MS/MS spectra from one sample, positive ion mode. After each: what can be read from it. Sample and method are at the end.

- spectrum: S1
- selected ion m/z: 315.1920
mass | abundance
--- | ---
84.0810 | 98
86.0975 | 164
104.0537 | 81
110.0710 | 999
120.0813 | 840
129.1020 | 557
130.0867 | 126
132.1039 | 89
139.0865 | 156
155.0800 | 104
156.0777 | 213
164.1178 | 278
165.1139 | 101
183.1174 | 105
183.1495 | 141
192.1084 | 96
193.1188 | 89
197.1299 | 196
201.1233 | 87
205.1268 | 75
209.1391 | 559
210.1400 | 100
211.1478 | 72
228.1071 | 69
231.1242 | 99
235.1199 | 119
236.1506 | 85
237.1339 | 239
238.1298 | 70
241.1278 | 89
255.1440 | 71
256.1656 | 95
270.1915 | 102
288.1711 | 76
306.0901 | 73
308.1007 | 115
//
Best ion formula, uncertain: C15H27N2O5+. This scan alone may not settle the call. RT 3.0 min.

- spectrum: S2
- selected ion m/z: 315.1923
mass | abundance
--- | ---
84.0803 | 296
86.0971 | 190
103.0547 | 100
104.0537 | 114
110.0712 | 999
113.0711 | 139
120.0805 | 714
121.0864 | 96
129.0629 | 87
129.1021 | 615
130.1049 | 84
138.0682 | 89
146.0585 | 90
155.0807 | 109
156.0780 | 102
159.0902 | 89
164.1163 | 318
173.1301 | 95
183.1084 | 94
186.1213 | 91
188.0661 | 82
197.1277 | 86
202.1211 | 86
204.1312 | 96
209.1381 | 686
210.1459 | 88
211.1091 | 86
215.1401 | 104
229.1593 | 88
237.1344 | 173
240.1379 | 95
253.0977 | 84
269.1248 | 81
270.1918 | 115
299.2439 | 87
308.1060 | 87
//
Best ion formula, uncertain: C15H27N2O5+. This scan alone may not settle the call. Confidence 0.53. RT 3.0 min.
Assigned peaks: 237.1344 C13H19NO3+•; 209.1381 C9H21O5+ (loss of C6H6N2); 202.1211 C13H16NO+ (loss of C2H11NO4); 197.1277 C10H17N2O2+ (loss of C5H10O3); 155.0807 C7H11N2O2+ (loss of C8H16O3); 129.1021 C6H13N2O+ (loss of C9H14O4); 120.0805 C8H10N+ (loss of C7H17NO5); 113.0711 C5H9N2O+; 103.0547 C8H7+; 86.0971 C5H12N+; 84.0803 C5H10N+

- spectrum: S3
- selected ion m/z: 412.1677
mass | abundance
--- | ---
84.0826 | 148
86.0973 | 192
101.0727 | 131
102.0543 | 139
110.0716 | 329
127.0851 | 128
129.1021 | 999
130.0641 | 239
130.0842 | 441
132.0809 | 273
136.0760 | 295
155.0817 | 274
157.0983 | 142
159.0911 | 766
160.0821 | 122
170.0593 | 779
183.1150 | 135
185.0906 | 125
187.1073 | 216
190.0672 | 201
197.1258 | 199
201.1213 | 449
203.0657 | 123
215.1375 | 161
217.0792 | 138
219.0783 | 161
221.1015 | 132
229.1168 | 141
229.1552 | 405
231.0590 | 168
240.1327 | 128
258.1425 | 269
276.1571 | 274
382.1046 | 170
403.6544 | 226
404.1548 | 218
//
Small ions: 159.0911 C10H11N2+, 136.0760 C8H10NO+, 132.0809 C9H10N+, 130.0641 C9H8N+, 129.1021 C6H13N2O+, 102.0543 C4H8NO2+. Often a marker: 159.0911 (tryptophan immonium), 136.0760 (tyrosine immonium), 130.0641 (indole methylene); isomers are possible. RT 3.0 min.

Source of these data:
Species: Homo sapiens
MS platform: maXis
Material: sputum
Method: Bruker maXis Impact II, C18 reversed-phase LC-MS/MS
Clinical group: cystic fibrosis
Extract: ethyl acetate and methanol
Project: Longitudinal CF Sputum Samples
